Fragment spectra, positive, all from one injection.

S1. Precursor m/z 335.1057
91.0563,12% 114.0355,5% 128.0519,18%[C6H10NS+] 159.0907,18%[C10H11N2+]
160.0418,19%[C6H10NO2S+] 173.0489,13% 176.0684,19% 190.0574,11%
191.0583,5% 216.0836,4%[C13H14NS+] 243.0942,10%[C14H15N2S+] 289.1004,60%[C15H17N2O2S+]
290.1054,12% 335.1055,100%[C16H19N2O4S+ precursor]
What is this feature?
Tentatively Penicillin G, CC1(C)SC2C(NC(=O)Cc3ccccc3)C(=O)N2C1C(=O)O or a related isomer (C16H18N2O4S, [M+H]+). A better scan would help confirm this. (p = 0.54). Retention time: 2.7 min.
Possible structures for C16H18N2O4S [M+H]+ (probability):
- Penicillin G, CC1(C)SC2C(NC(=O)Cc3ccccc3)C(=O)N2C1C(=O)O: 0.54
- benzylpenillic acid, CC1(C)SC2C(C(=O)O)N=C(Cc3ccccc3)N2C1C(=O)O: 0.19
- CC(C)(S)C(N=Cc1nc(Cc2ccccc2)oc1O)C(=O)O: 0.03
- none of these: 0.24

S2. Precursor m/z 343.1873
113.0719,6% 130.0645,73%[C9H8N+] 131.0692,7% 132.0803,10%[C9H10N+]
153.0657,13%[C7H9N2O2+] 155.0820,71%[C7H11N2O2+] 156.0839,8% 157.0741,11%
170.0603,31%[C11H8NO+] 239.1169,7%[C15H15N2O+] 284.1392,100%[C16H18N3O2+] 285.1448,11%
326.1609,12%[C17H20N5O2+] 343.1877,35%[C17H23N6O2+ precursor]
Which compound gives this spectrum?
Tentatively NC(N)=NCCCC1NC(=O)C(Cc2c[nH]c3ccccc23)NC1=O or a related isomer (C17H22N6O2, [M+H]+). Class: Indoles and derivatives. (p = 0.53). Retention time: 0.9 min.
Possible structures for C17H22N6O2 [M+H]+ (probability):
- NC(N)=NCCCC1NC(=O)C(Cc2c[nH]c3ccccc23)NC1=O: 0.53
- none of these: 0.47

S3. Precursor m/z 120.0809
77.0391,6%[C6H5+] 91.0550,34%[C7H7+] 92.0596,4% 102.0455,12%[C8H6+•]
103.0547,100%[C8H7+] 104.0556,16% 105.0521,3% 117.0576,4%
118.0642,13% 120.0798,20%[C8H10N+ precursor]
What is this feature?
Composition C8H10N+; not identified further. A better scan would help confirm this. (p = 0.97). Retention time: 0.5 min.

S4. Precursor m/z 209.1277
107.0616,3% 120.0791,2% 121.0771,2% 137.0466,8%
149.1077,100%[C9H13N2+] 150.1114,12% 163.1241,5% 191.1165,15%
209.1261,6%[C11H17N2O2+ precursor]
Identity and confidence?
Composition C11H17N2O2+; not identified further. A better scan would help confirm this. (p = 0.97). Retention time: 0.6 min.

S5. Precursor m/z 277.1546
91.0550,19%[C7H7+] 107.0499,59%[C7H7O+] 108.0492,9% 114.0924,6%
119.0500,27%[C8H7O+] 121.0634,8% 124.0853,5% 135.0684,5%
136.0759,100%[C8H10NO+] 137.0781,8% 171.1113,12% 204.1375,26%[C13H18NO+]
205.1431,5% 232.1369,6%
What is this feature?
Tentatively Cyclo(Tyr-Leu), CC(C)CC1NC(=O)C(Cc2ccc(O)cc2)NC1=O or a related isomer (C15H20N2O3, [M+H]+). A better scan would help confirm this. (p = 0.54). Retention time: 2.6 min.
Possible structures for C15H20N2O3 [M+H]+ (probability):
- Cyclo(Tyr-Leu), CC(C)CC1NC(=O)C(Cc2ccc(O)cc2)NC1=O: 0.42
- CCC(C)C1NC(=O)C(Cc2ccc(O)cc2)NC1=O: 0.06
- none of these: 0.52

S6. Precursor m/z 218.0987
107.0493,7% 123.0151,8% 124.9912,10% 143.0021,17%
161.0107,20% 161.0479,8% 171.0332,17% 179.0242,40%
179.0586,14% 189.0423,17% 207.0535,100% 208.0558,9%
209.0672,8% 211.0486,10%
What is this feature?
No annotation. Retention time: 1.6 min.

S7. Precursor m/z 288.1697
129.0715,19% 130.0642,100%[C9H8N+] 131.0697,25% 142.0648,8%[C10H8N+]
155.0735,12%[C11H9N+•] 156.0802,49%[C11H10N+] 157.0869,9% 167.0726,16%[C12H9N+•]
168.0808,40%[C12H10N+] 169.0772,11% 183.0919,50%[C12H11N2+] 184.0936,10%
185.1064,12%[C12H13N2+] 229.0970,35%[C13H13N2O2+]
Which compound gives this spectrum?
Tentative composition C16H22N3O2+. (p = 0.62). Retention time: 2.0 min.

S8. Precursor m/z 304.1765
91.0553,5% 98.0609,12%[C5H8NO+] 120.0805,16%[C8H10N+] 130.0645,4%[C9H8N+]
172.1123,12%[C12H14N+] 175.0862,15%[C10H11N2O+] 200.1070,31%[C13H14NO+] 201.1081,4%
217.1333,66%[C13H17N2O+] 218.1376,11% 245.1281,100%[C14H17N2O2+] 246.1313,17%
287.1506,7%[C15H19N4O2+] 304.1772,16%[C15H22N5O2+ precursor]
Best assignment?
Likely N=C(N)NCCCC1NC(=O)C(Cc2ccccc2)NC1=O or a close isomer (C15H21N5O2, [M+H]+). Class: Carboxylic acids and derivatives. (p = 0.79). Retention time: 0.8 min.
Possible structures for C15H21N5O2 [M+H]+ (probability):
- N=C(N)NCCCC1NC(=O)C(Cc2ccccc2)NC1=O: 0.79
- none of these: 0.21

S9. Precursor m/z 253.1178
135.0914,44%[C8H11N2+] 147.0914,30%[C9H11N2+] 148.0980,12% 149.1064,20%[C9H13N2+]
161.1075,21%[C10H13N2+] 162.1116,10% 173.1070,10%[C11H13N2+] 175.0861,37%[C10H11N2O+]
189.1018,34%[C11H13N2O+] 193.0961,27%[C10H13N2O2+] 194.1046,15%[C10H14N2O2+•] 207.1120,48%[C11H15N2O2+]
208.1190,31% 253.1181,100%[C12H17N2O4+ precursor]
Best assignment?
Tentatively 3-ethyl-2,5-pyrazinedipropanoic acid, CCc1nc(CCC(=O)O)cnc1CCC(=O)O (C12H16N2O4, [M+H]+). (p = 0.56). Retention time: 2.5 min.
Possible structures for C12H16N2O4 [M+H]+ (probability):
- 3-ethyl-2,5-pyrazinedipropanoic acid, CCc1nc(CCC(=O)O)cnc1CCC(=O)O: 0.56
- Cc1nc(CCC(=O)O)c(C)nc1CCC(=O)O: 0.11
- none of these: 0.33

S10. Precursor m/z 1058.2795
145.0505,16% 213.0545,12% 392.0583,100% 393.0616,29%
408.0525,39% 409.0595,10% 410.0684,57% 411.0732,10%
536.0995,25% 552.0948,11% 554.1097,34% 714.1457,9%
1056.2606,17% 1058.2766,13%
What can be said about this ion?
Low-mass fragments fit 145.0505 C7H5N4+. Retention time: 3.3 min.

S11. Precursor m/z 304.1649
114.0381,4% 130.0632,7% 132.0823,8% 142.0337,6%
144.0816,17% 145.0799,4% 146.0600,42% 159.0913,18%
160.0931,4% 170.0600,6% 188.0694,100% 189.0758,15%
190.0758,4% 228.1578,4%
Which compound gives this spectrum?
Composition C16H22N3O3+; not identified further. A better scan would help confirm this. Retention time: 2.4 min.

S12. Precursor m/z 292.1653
102.0928,34% 107.0487,77%[C7H7O+] 112.0761,30%[C6H10NO+] 114.0403,21%
121.0657,21%[C8H9O+] 136.0754,98%[C8H10NO+] 146.0591,56%[C9H8NO+] 149.0603,23%[C9H9O2+]
169.0959,29% 202.1217,38%[C13H16NO+] 206.1180,31%[C12H16NO2+] 247.1457,43%
275.1385,100%[C15H19N2O3+] 276.1434,26%
Which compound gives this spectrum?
C15H22N3O3+; most likely C15H21N3O3 as [M+H]+. No structure assigned. (p = 0.76). Retention time: 0.4 min.
Possible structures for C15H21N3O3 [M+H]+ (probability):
- NCCCCC1NC(=O)C(Cc2ccc(O)cc2)NC1=O (in silico): 0.17
- none of these: 0.83

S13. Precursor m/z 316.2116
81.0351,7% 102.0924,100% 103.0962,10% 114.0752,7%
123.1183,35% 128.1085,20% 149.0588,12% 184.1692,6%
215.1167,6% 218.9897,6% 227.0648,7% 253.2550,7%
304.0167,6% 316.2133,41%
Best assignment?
Composition C16H30NO5+; not identified further. A better scan would help confirm this. Retention time: 2.2 min.

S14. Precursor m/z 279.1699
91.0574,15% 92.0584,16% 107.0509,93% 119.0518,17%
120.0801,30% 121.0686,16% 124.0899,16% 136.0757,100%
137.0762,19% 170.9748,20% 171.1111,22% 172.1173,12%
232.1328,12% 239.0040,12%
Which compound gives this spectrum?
C15H23N2O3+; most likely C15H22N2O3 as [M+H]+. No structure assigned. Some main peaks are unassigned, so the spectrum may be mixed. Retention time: 2.8 min.

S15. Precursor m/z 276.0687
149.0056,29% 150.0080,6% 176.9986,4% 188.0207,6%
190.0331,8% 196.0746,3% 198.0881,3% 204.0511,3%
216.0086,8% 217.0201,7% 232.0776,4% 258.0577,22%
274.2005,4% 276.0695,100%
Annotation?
Precursor loses H2O to 258.0577. Retention time: 1.1 min.

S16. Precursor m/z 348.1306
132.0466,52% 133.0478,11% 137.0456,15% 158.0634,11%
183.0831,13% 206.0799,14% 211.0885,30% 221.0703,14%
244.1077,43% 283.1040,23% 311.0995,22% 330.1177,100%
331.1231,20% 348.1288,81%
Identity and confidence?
Low-mass fragments fit 137.0456 C5H5N4O+. Retention time: 2.4 min.

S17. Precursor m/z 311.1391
91.0553,18% 103.0540,13%[C8H7+] 107.0497,72%[C7H7O+] 113.0345,13%[C4H5N2O2+]
114.0428,29% 119.0493,22%[C8H7O+] 120.0810,85%[C8H10N+] 128.0523,16%
136.0758,100%[C8H10NO+] 137.0788,12% 146.0605,24%[C9H8NO+] 147.0670,11%[C9H9NO+•]
205.0963,18%[C11H13N2O2+] 238.1228,37%[C16H16NO+]
Identity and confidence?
Likely cyclo(L-Tyr-Phe), O=C1NC(Cc2ccc(O)cc2)C(=O)NC1Cc1ccccc1 or a close isomer (C18H18N2O3, [M+H]+). Class: Carboxylic acids and derivatives. (p = 0.73). Retention time: 3.3 min.
Possible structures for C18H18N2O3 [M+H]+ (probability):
- cyclo(L-Tyr-Phe), O=C1NC(Cc2ccc(O)cc2)C(=O)NC1Cc1ccccc1: 0.73
- none of these: 0.27

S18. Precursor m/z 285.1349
110.0717,100%[C5H8N3+] 115.0525,7% 120.0806,26%[C8H10N+] 130.0653,8%[C9H8N+]
142.1224,7% 176.0736,9% 195.0900,8% 203.0813,17%[C11H11N2O2+]
203.1229,7% 212.1173,61%[C13H14N3+] 213.1186,17% 257.1412,10%
268.1066,7% 285.1334,45%[C15H17N4O2+ precursor]
Identity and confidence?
C15H17N4O2+; most likely C15H16N4O2 as [M+H]+. No structure assigned. A better scan would help confirm this. (p = 0.71). Retention time: 0.8 min.
Possible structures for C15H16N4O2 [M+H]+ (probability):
- CYCLO(-HIS-PHE), O=C1NC(Cc2cnc[nH]2)C(=O)NC1Cc1ccccc1: 0.25
- none of these: 0.75

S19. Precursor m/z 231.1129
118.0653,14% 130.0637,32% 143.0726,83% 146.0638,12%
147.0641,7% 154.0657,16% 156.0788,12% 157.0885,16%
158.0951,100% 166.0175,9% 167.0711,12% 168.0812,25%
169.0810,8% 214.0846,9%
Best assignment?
Tentative composition C13H15N2O2+. A better scan would help confirm this. Retention time: 1.7 min.

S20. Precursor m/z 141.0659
64.9829,4% 81.0454,94%[C4H5N2+] 82.0499,15% 82.0883,5%
93.0464,20% 95.0608,100%[C5H7N2+] 96.0450,4%[C5H6NO+] 96.0643,18%
123.0557,32%[C6H7N2O+]
Which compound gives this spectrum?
Tentatively imidazole propionate, O=C(O)CCc1c[nH]cn1 (C6H8N2O2, [M+H]+). Class: Azoles. (p = 0.70). Retention time: 0.3 min.
Possible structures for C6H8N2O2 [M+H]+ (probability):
- imidazole propionate, O=C(O)CCc1c[nH]cn1: 0.70
- none of these: 0.30

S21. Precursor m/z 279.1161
91.0551,29%[C7H7+] 118.0653,6%[C8H8N+] 120.0813,22%[C8H10N+] 130.0663,21%
131.0498,13%[C9H7O+] 147.0921,15%[C9H11N2+] 158.0569,7% 175.0851,44%
186.0911,22%[C12H12NO+] 203.1165,40% 204.1259,6% 231.1121,100%[C13H15N2O2+]
232.1137,20% 234.0791,7%
Identity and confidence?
C14H19N2O2S+; most likely C14H18N2O2S as [M+H]+. No structure assigned. Class: Carboxylic acids and derivatives. A better scan would help confirm this. (p = 0.92). Retention time: 3.4 min.
Possible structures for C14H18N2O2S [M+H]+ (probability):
- 3-benzyl-6-(2-methylsulfanylethyl)piperazine-2,5-dione, CSCCC1NC(=O)C(Cc2ccccc2)NC1=O (in silico): 0.14
- none of these: 0.86

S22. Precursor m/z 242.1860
84.0839,14% 85.0408,11% 106.0660,10%[C7H8N+] 112.0749,30%[C6H10NO+]
113.0338,23%[C4H5N2O2+] 113.1069,81%[C6H13N2+] 122.0601,14%[C7H8NO+] 141.1026,100%[C7H13N2O+]
142.1047,15% 152.1432,60%[C10H18N+] 170.1029,26% 197.1632,71%
198.1671,12% 225.1580,97%
Which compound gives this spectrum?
C12H24N3O2+; most likely C12H23N3O2 as [M+H]+. No structure assigned. A better scan would help confirm this. (p = 0.79). Retention time: 0.6 min.
Possible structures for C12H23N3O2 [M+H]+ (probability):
- 3-(4-aminobutyl)-6-(2-methylpropyl)piperazine-2,5-dione, CC(C)CC1NC(=O)C(CCCCN)NC1=O: 0.22
- 3-(4-aminobutyl)-6-[(2S)-butan-2-yl]piperazine-2,5-dione, CCC(C)C1NC(=O)C(CCCCN)NC1=O (in silico): 0.05
- none of these: 0.73

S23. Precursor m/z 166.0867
77.0402,3% 91.0550,11%[C7H7+] 93.0702,6%[C7H9+] 102.0471,3%
103.0546,100%[C8H7+] 104.0580,12% 118.0649,3% 119.0726,3%
120.0808,97%[C8H10N+] 121.0839,11%
Identity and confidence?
Tentatively Phenylalanine, NC(Cc1ccccc1)C(=O)O (C9H11NO2, [M+H]+). (p = 0.67). Retention time: 0.5 min.
Possible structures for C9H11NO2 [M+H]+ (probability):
- Phenylalanine, NC(Cc1ccccc1)C(=O)O: 0.67
- none of these: 0.33

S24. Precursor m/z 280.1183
93.0683,8% 103.0565,28% 120.0815,100%[C8H10N+] 130.0652,6%[C9H8N+]
132.0789,11% 136.0756,48%[C8H10NO+] 146.0611,19% 150.0918,6%[C9H12NO+]
175.0898,16% 191.0821,8% 192.0999,10% 218.0257,7%
234.1156,8% 242.1391,7%
What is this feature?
Composition C14H18NO5+; not identified further. A better scan would help confirm this. (p = 0.93). Retention time: 0.6 min.

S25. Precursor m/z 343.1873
112.0860,8%[C5H10N3+] 125.0724,8% 130.0649,92%[C9H8N+] 132.0818,28%
153.0649,100%[C7H9N2O2+] 155.0815,50%[C7H11N2O2+] 156.0858,7% 157.0738,9%
167.0826,7% 197.1057,13% 284.1386,47%[C16H18N3O2+] 286.1468,7%
326.1585,23% 343.1890,22%[C17H23N6O2+ precursor]
Best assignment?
Tentative composition C17H23N6O2+. A better scan would help confirm this. (p = 0.74). Retention time: 1.5 min.

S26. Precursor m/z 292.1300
82.0685,9% 103.0556,8% 107.0499,9%[C7H7O+] 119.0725,8%
120.0803,100%[C8H10N+] 144.0789,8% 146.0600,23%[C9H8NO+] 170.0956,30%[C12H12N+]
184.1081,13%[C8H14N3O2+] 186.0908,15%[C12H12NO+] 188.0725,25% 212.1079,12%
230.1180,37% 248.1275,15%
Identity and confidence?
Tentative composition C14H18N3O4+. A better scan would help confirm this. (p = 0.73). Retention time: 1.3 min.

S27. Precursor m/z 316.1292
98.0622,8% 130.0659,100%[C9H8N+] 131.0688,14% 132.0790,15%
149.0619,9% 159.0923,31%[C10H11N2+] 168.0927,5% 170.0634,9%
203.0824,6%[C11H11N2O2+] 253.0894,7% 269.0813,6% 270.1278,7%
281.0748,8% 299.0949,9%
What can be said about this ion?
C16H18N3O4+; most likely C16H17N3O4 as [M+H]+. No structure assigned. (p = 0.79). Retention time: 1.9 min.

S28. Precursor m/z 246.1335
110.0592,10%[C6H8NO+] 112.0755,9%[C6H10NO+] 122.0965,35%[C8H12N+] 128.0706,25%[C6H10NO2+]
128.1060,10%[C7H14NO+] 129.0533,10% 136.1120,33%[C9H14N+] 140.0698,11%[C7H10NO2+]
140.1040,10% 154.1188,9% 164.1068,33%[C10H14NO+] 182.1161,79%
183.1163,14% 200.1273,100%[C10H18NO3+]
Identity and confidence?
Tentatively CC(C)CC(C(=O)O)N1CC(O)CC1C(=O)O or a related isomer (C11H19NO5, [M+H]+). Class: Carboxylic acids and derivatives. (p = 0.50). Retention time: 0.4 min.
Possible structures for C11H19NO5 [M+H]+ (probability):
- CC(C)CC(C(=O)O)N1CC(O)CC1C(=O)O: 0.42
- CC(=O)C(CCC(=O)O)NC(C(=O)O)C(C)C (in silico): 0.03
- none of these: 0.55

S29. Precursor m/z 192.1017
107.0496,9%[C7H7O+] 107.0728,21%[C7H9N+•] 108.0801,19%[C7H10N+] 122.0591,20%[C7H8NO+]
134.0597,57%[C8H8NO+] 135.0437,20%[C8H7O2+] 135.0622,18% 146.0580,13%
150.0913,90%[C9H12NO+] 151.0950,11% 164.0723,14% 174.0883,10%
181.0739,24% 192.1009,100%[C11H14NO2+ precursor]
Identity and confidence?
Composition C11H14NO2+; not identified further. A better scan would help confirm this. (p = 0.98). Retention time: 2.2 min.

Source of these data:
Organism or sample type: Mus musculus
Mass spectrometer: impact
Health: healthy
Method: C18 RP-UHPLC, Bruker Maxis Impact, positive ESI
Material: caecum tissue
Extract: methanol-water (1:1)
Data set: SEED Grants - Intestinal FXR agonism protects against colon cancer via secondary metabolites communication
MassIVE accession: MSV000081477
